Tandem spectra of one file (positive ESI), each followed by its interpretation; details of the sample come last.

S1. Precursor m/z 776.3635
67.0546:18[C5H7+] 79.0545:17[C6H7+] 81.0702:15[C6H9+] 91.0543:30[C7H7+] 93.0700:29[C7H9+] 95.0492:46[C6H7O+] 105.0701:19[C8H9+] 109.0646:9[C7H9O+] 117.0699:23[C9H9+] 119.0856:14[C9H11+] 121.0648:10[C8H9O+] 123.0807:10[C8H11O+] 125.0965:9[C8H13O+] 129.0701:26[C10H9+] 131.0858:21[C10H11+] 141.0702:10[C11H9+] 143.0857:22[C11H11+] 147.0811:10[C10H11O+] 155.0856:20[C12H11+] 157.1015:17[C12H13+] 167.0856:20[C13H11+] 169.1013:22[C13H13+] 181.1014:16[C14H13+] 193.1012:11[C15H13+] 195.1168:29[C15H15+] 199.1115:10[C14H15O+] 209.1330:11[C16H17+] 221.1333:25[C17H17+] 227.1272:12[C12H19O4+] 237.1647:12[C18H21+] 261.1650:15[C20H21+] 279.1742:100[C20H23O+] 280.1767:19 339.1961:59[C22H27O3+] 340.1989:13 399.2176:17[C24H31O5+]
Best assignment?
Ion formula probably C36H58NO17+. This scan alone may not settle the call. Confidence 0.72. RT 3.6 min.

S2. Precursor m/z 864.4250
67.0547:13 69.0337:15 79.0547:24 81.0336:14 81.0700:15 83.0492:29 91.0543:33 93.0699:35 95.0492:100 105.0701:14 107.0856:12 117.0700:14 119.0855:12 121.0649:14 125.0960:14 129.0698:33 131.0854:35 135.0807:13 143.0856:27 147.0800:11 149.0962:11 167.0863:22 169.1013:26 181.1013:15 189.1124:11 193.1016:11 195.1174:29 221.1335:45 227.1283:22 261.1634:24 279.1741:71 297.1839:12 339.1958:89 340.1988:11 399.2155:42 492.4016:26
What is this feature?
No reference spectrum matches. Formula: undetermined. By mass alone: 169.1013 C13H13+, 143.0856 C11H11+, 131.0854 C10H11+, 129.0698 C10H9+, 119.0855 C9H11+, 117.0700 C9H9+, 107.0856 C8H11+, 105.0701 C8H9+, 93.0699 C7H9+, 91.0543 C7H7+, 81.0700 C6H9+, 79.0547 C6H7+, 67.0547 C5H7+. RT 3.6 min.

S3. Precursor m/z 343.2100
55.0548:17[C4H7+] 57.0704:55[C4H9+] 67.0546:19[C5H7+] 69.0703:35[C5H9+] 71.0859:20[C5H11+] 79.0545:17[C6H7+] 81.0701:52[C6H9+] 83.0493:14[C5H7O+] 85.0286:20[C4H5O2+] 91.0543:14[C7H7+] 93.0700:28[C7H9+] 95.0491:17[C6H7O+] 95.0856:50[C7H11+] 97.0649:21[C6H9O+] 99.0442:20[C5H7O2+] 99.0805:20[C6H11O+] 105.0336:96[C7H5O+] 107.0856:24[C8H11+] 109.1012:32[C8H13+] 119.0858:14[C9H11+] 121.1013:56[C9H13+] 123.0806:21[C8H11O+] 125.0963:21[C8H13O+] 127.1118:27[C8H15O+] 133.0286:15[C8H5O2+] 137.0963:15[C9H13O+] 139.1119:56[C9H15O+] 141.0912:19[C8H13O2+] 143.0704:62[C7H11O3+] 149.0600:69[C9H9O2+ (loss of C9H22O4)] 151.1121:13[C10H15O+ (loss of C8H16O5)] 163.0755:100[C10H11O2+ (loss of C8H20O4)] 163.1117:14[C11H15O+ (loss of C7H16O5)] 177.0549:17[C10H9O3+ (loss of C8H22O3)] 291.1953:23 309.2056:14
Best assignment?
Ion formula probably C18H31O6+. This scan alone may not settle the call. Confidence 0.89. RT 3.6 min.

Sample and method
Sample origin: Homo sapiens
Mass spectrometer: Q Exactive
Study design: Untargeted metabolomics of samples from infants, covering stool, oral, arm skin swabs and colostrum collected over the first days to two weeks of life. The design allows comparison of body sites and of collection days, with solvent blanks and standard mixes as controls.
Time: day 2
Extract: ethanol-water (9:1)
Material: oral cavity swab
Method: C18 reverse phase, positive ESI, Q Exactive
